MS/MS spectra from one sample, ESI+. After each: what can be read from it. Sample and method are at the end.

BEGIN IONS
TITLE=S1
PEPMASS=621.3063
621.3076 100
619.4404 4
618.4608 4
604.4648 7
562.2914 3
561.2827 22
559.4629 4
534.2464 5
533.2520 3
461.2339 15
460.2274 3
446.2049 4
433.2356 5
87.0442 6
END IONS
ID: Ion formula probably C37H41N4O5+. RT 11.6 min.

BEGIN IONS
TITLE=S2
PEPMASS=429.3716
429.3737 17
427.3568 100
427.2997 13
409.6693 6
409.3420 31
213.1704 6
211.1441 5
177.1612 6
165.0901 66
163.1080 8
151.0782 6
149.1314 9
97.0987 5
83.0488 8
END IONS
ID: Ion formula probably C29H49O2+. RT 11.2 min.

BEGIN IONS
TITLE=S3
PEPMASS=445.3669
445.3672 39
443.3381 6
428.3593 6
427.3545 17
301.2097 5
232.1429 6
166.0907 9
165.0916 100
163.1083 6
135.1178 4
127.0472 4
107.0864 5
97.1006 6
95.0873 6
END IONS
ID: Ion C29H49O3+, likely [M+H]+ of C29H48O3; structure open. Likely class: Prenol lipids. RT 11.3 min.
Annotated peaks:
445.3672 precursor
165.0916 C10H13O2+
97.1006 C7H13+

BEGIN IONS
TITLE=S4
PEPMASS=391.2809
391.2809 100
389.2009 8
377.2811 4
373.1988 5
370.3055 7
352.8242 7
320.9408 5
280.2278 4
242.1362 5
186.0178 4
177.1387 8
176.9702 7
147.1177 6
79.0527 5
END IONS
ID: Ion formula probably C22H40NaO4+. This ion alone may not settle the call. RT 11.1 min.

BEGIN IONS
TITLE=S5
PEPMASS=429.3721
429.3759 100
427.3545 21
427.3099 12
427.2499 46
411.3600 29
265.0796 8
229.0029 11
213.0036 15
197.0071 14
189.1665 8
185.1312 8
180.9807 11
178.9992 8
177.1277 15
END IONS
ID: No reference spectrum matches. Formula: undetermined. Precursor loses H2O to 411.3600. RT 11.6 min.

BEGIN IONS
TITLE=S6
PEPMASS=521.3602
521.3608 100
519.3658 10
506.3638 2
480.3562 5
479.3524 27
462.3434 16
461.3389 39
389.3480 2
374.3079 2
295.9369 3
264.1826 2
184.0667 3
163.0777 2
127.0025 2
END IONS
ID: Ion C32H50NaO4+, likely [M+Na]+ of C32H50O4; structure open. RT 11.3 min.
Candidates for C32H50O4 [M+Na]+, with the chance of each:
CC(=O)OC1CCC2(C)C(CCC3(C)C2CC=C2C4CC(C)(C)CCC4(C)CCC23C)C1(C)C(=O)O (0.10)
none of these (0.90)
Annotated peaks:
521.3608 precursor
479.3524 C32H47O3+ loss of H3NaO
461.3389 C30H46NaO2+ loss of C2H4O2
127.0025 C5H3O4+

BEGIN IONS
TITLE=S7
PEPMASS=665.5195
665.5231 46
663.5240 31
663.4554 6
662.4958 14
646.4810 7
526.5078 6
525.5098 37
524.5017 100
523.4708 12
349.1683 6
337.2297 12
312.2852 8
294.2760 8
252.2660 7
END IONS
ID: Ion C35H74N2O7P+, likely [M+H]+ of C35H73N2O7P; structure open. A better scan would help confirm this. RT 11.0 min.
Annotated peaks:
665.5231 precursor
524.5017 C33H66NO3+
523.4708 C33H63O4+

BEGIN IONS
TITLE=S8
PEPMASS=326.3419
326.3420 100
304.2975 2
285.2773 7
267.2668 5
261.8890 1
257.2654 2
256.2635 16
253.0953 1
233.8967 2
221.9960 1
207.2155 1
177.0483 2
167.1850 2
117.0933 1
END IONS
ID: [M+H]+ of C21H43NO; probably amylamine-C16:0, CCCCCCCCCCCCCCCC(=O)NCCCCC or a near isomer. RT 11.2 min.
Annotated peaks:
326.3420 precursor
267.2668 C18H35O+ loss of C3H9N
256.2635 C16H34NO+ loss of C5H10

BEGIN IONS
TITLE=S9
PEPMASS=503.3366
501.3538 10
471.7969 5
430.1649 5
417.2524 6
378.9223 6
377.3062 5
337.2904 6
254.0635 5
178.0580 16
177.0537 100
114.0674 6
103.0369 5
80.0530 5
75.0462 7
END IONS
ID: Ion formula probably C30H47O6+. RT 11.1 min.
Annotated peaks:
177.0537 C10H9O3+

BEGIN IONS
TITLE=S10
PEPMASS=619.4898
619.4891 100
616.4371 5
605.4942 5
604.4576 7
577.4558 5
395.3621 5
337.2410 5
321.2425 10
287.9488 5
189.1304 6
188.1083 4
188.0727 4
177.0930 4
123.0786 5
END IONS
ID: Ion formula probably C36H68NaO6+. A better scan would help confirm this. RT 11.6 min.

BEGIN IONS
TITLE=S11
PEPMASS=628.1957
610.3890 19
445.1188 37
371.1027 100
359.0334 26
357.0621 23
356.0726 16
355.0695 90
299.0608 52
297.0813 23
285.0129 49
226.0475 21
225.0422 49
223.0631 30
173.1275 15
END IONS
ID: Likely siloxane background ion. A better scan would help confirm this. RT 11.4 min.

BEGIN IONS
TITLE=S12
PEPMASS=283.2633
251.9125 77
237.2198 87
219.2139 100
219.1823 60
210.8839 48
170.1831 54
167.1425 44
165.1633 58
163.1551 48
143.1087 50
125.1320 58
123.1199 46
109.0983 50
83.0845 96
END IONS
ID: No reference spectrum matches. Formula: undetermined. By mass alone: 165.1633 C12H21+, 125.1320 C9H17+. RT 11.5 min.

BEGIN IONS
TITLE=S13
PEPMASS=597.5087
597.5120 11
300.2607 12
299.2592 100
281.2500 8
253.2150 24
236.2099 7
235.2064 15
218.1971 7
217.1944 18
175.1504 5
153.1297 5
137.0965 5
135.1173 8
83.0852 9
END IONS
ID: Ion formula probably C36H69O6+. This ion alone may not settle the call. RT 11.6 min.

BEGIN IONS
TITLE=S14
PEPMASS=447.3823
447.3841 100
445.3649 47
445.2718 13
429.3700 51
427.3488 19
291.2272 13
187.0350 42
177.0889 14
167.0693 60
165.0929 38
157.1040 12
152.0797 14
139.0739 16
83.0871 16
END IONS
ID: Ion formula probably C29H51O3+. RT 11.5 min.

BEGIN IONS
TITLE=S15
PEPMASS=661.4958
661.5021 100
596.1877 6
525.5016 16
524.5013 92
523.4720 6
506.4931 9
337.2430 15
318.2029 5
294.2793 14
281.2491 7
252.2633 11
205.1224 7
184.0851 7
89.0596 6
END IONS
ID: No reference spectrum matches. Formula: undetermined. By mass alone: 89.0596 C4H9O2+. RT 11.0 min.

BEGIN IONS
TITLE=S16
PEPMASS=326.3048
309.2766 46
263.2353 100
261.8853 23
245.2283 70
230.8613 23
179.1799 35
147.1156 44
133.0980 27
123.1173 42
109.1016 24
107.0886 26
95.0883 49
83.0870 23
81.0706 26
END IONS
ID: Ion formula C20H40NO2+; adduct and structure open. RT 11.7 min.

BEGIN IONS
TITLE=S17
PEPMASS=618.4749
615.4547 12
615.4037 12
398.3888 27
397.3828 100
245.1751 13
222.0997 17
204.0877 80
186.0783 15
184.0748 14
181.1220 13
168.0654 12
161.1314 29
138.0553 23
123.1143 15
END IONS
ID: Ion formula probably C37H64NO6+. A better scan would help confirm this. RT 11.1 min.
Annotated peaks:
397.3828 C29H49+
245.1751 C13H25O4+
184.0748 C12H10NO+
181.1220 C11H17O2+
168.0654 C8H10NO3+
161.1314 C12H17+
138.0553 C7H8NO2+

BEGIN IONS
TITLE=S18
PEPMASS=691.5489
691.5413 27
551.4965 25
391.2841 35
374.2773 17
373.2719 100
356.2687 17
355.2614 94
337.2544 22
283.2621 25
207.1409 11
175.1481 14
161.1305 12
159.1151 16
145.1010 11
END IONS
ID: Ion formula probably C42H75O7+. RT 11.4 min.
Annotated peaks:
391.2841 C24H39O4+
373.2719 C24H37O3+
355.2614 C24H35O2+
283.2621 C18H35O2+
175.1481 C13H19+
145.1010 C11H13+

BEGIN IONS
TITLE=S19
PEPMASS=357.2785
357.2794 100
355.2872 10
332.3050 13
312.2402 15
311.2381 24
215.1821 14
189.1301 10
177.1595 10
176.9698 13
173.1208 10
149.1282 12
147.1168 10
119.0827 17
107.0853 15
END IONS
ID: Ion formula C24H37O2+; adduct and structure open. RT 11.3 min.

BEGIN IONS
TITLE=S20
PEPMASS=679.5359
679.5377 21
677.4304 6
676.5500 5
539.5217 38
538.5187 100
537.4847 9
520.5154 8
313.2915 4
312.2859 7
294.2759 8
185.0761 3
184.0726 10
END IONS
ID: Ion formula C36H76N2O7P+; adduct and structure open. Likely class: Organic phosphoric acids and derivatives. A better scan would help confirm this. RT 11.3 min.
Annotated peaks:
679.5377 precursor
538.5187 C34H68NO3+
537.4847 C34H65O4+
184.0726 C5H15NO4P+

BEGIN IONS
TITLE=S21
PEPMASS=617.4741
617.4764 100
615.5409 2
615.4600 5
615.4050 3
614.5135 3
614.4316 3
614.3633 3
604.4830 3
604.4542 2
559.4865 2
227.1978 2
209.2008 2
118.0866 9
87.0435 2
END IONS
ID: Ion formula probably C36H66NaO6+. This ion alone may not settle the call. RT 11.3 min.

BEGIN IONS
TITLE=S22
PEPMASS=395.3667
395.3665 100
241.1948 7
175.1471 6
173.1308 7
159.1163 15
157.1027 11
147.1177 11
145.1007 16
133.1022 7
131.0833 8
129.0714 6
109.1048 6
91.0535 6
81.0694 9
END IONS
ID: Ion formula probably C29H47+. RT 11.5 min.

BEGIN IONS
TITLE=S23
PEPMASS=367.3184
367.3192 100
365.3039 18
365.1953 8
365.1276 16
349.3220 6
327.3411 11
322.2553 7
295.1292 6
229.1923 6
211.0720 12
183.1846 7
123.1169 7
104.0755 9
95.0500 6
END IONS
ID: Ion formula C21H44NaO3+; adduct and structure open. This ion alone may not settle the call. RT 11.3 min.

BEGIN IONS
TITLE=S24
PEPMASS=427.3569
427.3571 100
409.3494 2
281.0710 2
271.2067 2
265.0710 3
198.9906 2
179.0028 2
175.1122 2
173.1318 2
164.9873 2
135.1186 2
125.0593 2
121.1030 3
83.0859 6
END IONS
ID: Ion formula C29H47O2+; adduct and structure open. RT 11.6 min.

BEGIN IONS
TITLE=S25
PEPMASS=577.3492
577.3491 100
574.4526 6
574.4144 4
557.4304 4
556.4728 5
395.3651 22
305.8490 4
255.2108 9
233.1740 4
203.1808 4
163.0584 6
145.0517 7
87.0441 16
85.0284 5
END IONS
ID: Ion formula probably C34H50NaO6+. This ion alone may not settle the call. RT 11.0 min.

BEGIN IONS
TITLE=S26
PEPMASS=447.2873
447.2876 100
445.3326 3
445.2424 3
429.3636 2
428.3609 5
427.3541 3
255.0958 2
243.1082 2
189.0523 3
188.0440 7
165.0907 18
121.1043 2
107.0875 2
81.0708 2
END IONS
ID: Ion formula probably C28H40NaO3+. This ion alone may not settle the call. RT 11.2 min.
Annotated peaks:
447.2876 precursor
189.0523 C9H10NaO3+
188.0440 C9H9NaO3+•
165.0907 C10H13O2+

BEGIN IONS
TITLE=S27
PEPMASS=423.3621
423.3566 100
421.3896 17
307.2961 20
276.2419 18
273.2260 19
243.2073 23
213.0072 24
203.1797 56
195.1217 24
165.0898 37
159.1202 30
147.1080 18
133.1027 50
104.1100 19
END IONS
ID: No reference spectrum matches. Formula: undetermined. RT 11.6 min.

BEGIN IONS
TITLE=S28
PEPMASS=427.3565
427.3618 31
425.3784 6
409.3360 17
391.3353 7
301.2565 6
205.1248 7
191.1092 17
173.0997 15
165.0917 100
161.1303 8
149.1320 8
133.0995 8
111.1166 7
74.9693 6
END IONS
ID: Ion formula probably C29H47O2+. Likely class: Prenol lipids. RT 11.1 min.
Candidates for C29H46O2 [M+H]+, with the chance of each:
CC(C)=CCCC(C)=CCCC(C)CCCC1(C)CCc2c(C)c(O)c(C)c(C)c2O1 (0.19)
none of these (0.81)
Annotated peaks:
391.3353 C29H43+ loss of 2 H2O
165.0917 C10H13O2+
149.1320 C11H17+
111.1166 C8H15+

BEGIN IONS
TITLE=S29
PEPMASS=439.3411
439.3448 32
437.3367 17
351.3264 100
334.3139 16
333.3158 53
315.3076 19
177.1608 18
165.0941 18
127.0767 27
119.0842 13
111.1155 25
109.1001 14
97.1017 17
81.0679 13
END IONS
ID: Ion formula probably C26H47O5+. RT 11.7 min.

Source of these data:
Sample origin: Mus musculus
Mass spectrometer: maXis
Study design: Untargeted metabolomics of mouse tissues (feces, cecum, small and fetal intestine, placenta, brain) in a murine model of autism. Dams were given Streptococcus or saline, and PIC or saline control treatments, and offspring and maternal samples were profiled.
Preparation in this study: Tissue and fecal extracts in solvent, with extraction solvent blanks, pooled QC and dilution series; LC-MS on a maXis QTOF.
Dataset: CalTech murine model autism study
Repository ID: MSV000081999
